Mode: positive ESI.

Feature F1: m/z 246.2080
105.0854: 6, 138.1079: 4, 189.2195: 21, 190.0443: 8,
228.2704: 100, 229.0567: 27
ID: Ion formula probably C13H28NO3+. Much of the strong signal is not assigned to this ion. Elutes at 1.8 min.

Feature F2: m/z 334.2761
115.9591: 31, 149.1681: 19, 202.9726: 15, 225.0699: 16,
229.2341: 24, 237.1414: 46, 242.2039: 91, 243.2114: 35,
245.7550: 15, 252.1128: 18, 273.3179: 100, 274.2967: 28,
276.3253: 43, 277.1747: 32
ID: Precursor loses C3H9NO2 to 243.2114. Ion formula probably C21H36NO2+. Much of the strong signal is not assigned to this ion. Elutes at 2.8 min.

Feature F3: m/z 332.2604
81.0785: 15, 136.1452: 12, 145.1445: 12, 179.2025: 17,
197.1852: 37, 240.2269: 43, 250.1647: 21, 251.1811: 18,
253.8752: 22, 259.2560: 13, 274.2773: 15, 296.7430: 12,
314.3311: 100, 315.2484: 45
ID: Ion formula probably C21H34NO2+. Much of the strong signal is not assigned to this ion. Elutes at 3.0 min.

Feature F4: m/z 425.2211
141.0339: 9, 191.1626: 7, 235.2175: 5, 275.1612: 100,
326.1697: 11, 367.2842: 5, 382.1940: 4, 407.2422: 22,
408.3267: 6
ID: The ion is C23H29N4O4+. A better scan would help confirm this. Elutes at 3.1 min.

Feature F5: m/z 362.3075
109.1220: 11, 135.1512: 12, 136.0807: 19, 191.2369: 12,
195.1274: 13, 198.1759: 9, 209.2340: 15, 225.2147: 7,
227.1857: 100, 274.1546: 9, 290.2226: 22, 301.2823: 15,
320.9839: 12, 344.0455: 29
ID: Ion formula probably C23H40NO2+. Much of the strong signal is not assigned to this ion. Elutes at 3.1 min.

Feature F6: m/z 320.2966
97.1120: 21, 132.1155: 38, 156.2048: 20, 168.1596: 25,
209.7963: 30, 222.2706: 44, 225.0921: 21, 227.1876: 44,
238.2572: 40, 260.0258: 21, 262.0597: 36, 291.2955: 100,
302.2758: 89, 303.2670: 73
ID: Ion formula probably C21H38NO+. A better scan would help confirm this. Much of the strong signal is not assigned to this ion. Elutes at 3.3 min.

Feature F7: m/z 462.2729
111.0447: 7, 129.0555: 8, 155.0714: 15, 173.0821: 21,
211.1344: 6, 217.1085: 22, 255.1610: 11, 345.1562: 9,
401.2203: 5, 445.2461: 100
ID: Precursor loses NH3 to 445.2461. C22H40NO9+; most likely C22H36O9 as [M+NH4]+. No structure assigned. Estimated probability 0.82. Elutes at 3.6 min.

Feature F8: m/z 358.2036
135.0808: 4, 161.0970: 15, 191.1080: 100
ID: Likely Bisphenol A diglycidyl ether, CC(C)(c1ccc(OCC2CO2)cc1)c1ccc(OCC2CO2)cc1 (C21H24O4, [M+NH4]+). Class: Benzene and substituted derivatives. Estimated probability 0.90. Elutes at 4.2 min.
Chance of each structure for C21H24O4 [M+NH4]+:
- Bisphenol A diglycidyl ether, CC(C)(c1ccc(OCC2CO2)cc1)c1ccc(OCC2CO2)cc1, p=0.90
- something else, p=0.10

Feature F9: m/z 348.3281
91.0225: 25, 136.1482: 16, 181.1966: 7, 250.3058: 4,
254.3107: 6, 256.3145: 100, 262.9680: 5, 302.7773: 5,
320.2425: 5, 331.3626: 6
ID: Ion formula probably C23H42NO+. A better scan would help confirm this. Elutes at 4.6 min.

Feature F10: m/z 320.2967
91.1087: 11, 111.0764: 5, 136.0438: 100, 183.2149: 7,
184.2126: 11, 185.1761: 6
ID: Ion formula probably C21H38NO+. A better scan would help confirm this. Much of the strong signal is not assigned to this ion. Elutes at 4.7 min.

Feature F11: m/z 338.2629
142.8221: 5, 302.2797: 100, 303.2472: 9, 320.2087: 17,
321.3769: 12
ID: Ion formula probably C21H37ClN+. A better scan would help confirm this. Much of the strong signal is not assigned to this ion. Elutes at 5.2 min.

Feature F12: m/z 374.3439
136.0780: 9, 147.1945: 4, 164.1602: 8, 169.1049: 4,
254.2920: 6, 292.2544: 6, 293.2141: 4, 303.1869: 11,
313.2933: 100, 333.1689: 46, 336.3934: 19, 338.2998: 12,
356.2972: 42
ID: Ion formula probably C25H44NO+. A better scan would help confirm this. Much of the strong signal is not assigned to this ion. Elutes at 5.3 min.

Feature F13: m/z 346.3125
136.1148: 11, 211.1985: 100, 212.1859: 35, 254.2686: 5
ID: Ion formula probably C23H40NO+. This ion alone may not settle the call. Much of the strong signal is not assigned to this ion. Elutes at 5.5 min.

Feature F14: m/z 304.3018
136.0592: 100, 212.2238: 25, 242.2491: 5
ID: Ion formula probably C21H38N+. A better scan would help confirm this. Much of the strong signal is not assigned to this ion. Elutes at 5.7 min.

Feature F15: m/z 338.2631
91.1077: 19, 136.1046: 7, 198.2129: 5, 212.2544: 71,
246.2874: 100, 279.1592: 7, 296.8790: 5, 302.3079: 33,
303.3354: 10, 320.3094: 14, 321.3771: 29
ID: Ion formula probably C21H37ClN+. A better scan would help confirm this. Much of the strong signal is not assigned to this ion. Elutes at 6.1 min.

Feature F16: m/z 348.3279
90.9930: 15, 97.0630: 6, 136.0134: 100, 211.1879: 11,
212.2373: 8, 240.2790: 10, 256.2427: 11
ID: Ion formula probably C23H42NO+. A better scan would help confirm this. Much of the strong signal is not assigned to this ion. Elutes at 6.2 min.

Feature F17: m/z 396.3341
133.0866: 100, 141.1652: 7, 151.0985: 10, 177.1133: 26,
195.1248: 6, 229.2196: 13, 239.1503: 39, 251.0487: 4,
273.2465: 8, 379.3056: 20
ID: Ion formula probably C20H46NO6+. This ion alone may not settle the call. Estimated probability 0.90. Elutes at 6.3 min.

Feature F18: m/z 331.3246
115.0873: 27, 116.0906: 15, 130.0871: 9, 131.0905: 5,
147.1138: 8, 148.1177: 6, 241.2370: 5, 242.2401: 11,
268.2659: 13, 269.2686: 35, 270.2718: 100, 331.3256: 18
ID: Fragments with one fitting formula: 130.0871 C6H12NO2+, 115.0873 C5H11N2O+. Elutes at 6.7 min.

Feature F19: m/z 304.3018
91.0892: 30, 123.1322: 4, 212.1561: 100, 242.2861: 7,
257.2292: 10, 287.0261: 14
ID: The ion is C21H38N+. A better scan would help confirm this. Much of the strong signal is not assigned to this ion. Elutes at 6.8 min.

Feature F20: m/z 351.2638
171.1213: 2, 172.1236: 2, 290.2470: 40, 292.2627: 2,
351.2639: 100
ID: Ion formula probably C18H36N2NaO3+. Estimated probability 0.51. Elutes at 6.8 min.
Chance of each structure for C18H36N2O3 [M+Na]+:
- Lauroyl Lysine, CCCCCCCCCCCC(=O)NCCCCC(N)C(=O)O, p=0.12
- something else, p=0.88

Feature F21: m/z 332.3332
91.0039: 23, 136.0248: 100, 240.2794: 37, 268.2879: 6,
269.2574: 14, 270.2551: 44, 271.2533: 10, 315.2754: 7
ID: The ion is C23H42N+. A better scan would help confirm this. Much of the strong signal is not assigned to this ion. Elutes at 7.1 min.

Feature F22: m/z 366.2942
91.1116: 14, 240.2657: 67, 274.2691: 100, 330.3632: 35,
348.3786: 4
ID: The ion is C23H41ClN+. A better scan would help confirm this. Much of the strong signal is not assigned to this ion. Elutes at 7.4 min.

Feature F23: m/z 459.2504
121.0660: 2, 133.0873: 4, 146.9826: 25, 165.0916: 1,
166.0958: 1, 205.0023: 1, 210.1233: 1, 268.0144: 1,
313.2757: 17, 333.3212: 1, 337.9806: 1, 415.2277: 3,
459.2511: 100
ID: C21H41NaO7P+; most likely C21H41O7P as [M+Na]+. No structure assigned. Class: Glycerophospholipids. Estimated probability 0.75. Elutes at 7.8 min.
Chance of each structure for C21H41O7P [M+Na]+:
- C=COP(=O)(O)OCC(O)COC(=O)CCCCCCCCCCCCCCC, p=0.25
- CCCCCCCCCCCCCCCC(=O)OCC(O)COP1(=O)OCCO1 (in silico), p=0.10
- something else, p=0.65

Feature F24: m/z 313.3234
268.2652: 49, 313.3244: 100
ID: Precursor loses C2H7N to 268.2652. C19H41N2O+; most likely C19H40N2O as [M+H]+. No structure assigned. Estimated probability 0.78. Elutes at 8.4 min.
Chance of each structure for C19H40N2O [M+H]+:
- N-[3-(dimethylamino)propyl]tetradecanamide, CCCCCCCCCCCCCC(=O)NCCCN(C)C, p=0.40
- N-[2-(dimethylamino)ethyl]pentadecanamide, CCCCCCCCCCCCCCC(=O)NCCN(C)C, p=0.07
- N-[2-(dimethylamino)ethyl]-N-methyltetradecanamide, CCCCCCCCCCCCCC(=O)N(C)CCN(C)C, p=0.05
- N-[3-(dimethylamino)propyl]-2-hexyloctanamide, CCCCCCC(CCCCCC)C(=O)NCCCN(C)C, p=0.05
- something else, p=0.43

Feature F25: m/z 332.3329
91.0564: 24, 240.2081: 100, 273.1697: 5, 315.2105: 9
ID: Ion formula probably C23H42N+. A better scan would help confirm this. Much of the strong signal is not assigned to this ion. Elutes at 8.5 min.

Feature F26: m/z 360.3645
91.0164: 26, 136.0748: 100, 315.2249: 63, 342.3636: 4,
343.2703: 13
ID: The ion is C25H46N+. A better scan would help confirm this. Much of the strong signal is not assigned to this ion. Elutes at 8.6 min.

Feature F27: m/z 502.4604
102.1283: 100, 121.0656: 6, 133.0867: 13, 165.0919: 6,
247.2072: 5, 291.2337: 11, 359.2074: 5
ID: Fragments with one fitting formula: 165.0919 C10H13O2+, 133.0867 C6H13O3+, 121.0656 C8H9O+, 102.1283 C6H16N+. Elutes at 8.7 min.

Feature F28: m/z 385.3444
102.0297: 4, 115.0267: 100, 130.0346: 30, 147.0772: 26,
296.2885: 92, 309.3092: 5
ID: Likely Ornithine-C17:0, CCCCCCCCCCCCCCCCC(=O)NC(CCCN)C(=O)O or a close isomer (C22H44N2O3, [M+H]+). Class: Carboxylic acids and derivatives. A better scan would help confirm this. Estimated probability 0.82. Elutes at 9.8 min.
Chance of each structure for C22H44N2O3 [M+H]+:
- Ornithine-C17:0, CCCCCCCCCCCCCCCCC(=O)NC(CCCN)C(=O)O, p=0.07
- Lys-C16:0, CCCCCCCCCCCCCCCC(=O)NC(CCCCN)C(=O)O, p=0.04
- something else, p=0.89

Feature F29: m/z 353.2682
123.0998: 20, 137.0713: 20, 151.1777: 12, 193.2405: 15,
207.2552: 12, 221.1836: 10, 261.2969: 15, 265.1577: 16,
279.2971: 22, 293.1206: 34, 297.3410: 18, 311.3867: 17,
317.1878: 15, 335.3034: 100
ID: Fragments with one fitting formula: 137.0713 C7H9N2O+. Elutes at 9.8 min.

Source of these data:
Sample origin: Homo sapiens
Instrument: LTQ Orbitrap Velos
Preparation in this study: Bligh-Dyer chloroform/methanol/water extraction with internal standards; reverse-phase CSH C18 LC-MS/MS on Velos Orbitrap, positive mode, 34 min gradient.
Strain: HEK293T
Treatment: viral protein N plasmid
Time: 48 h
Material: cells
Project: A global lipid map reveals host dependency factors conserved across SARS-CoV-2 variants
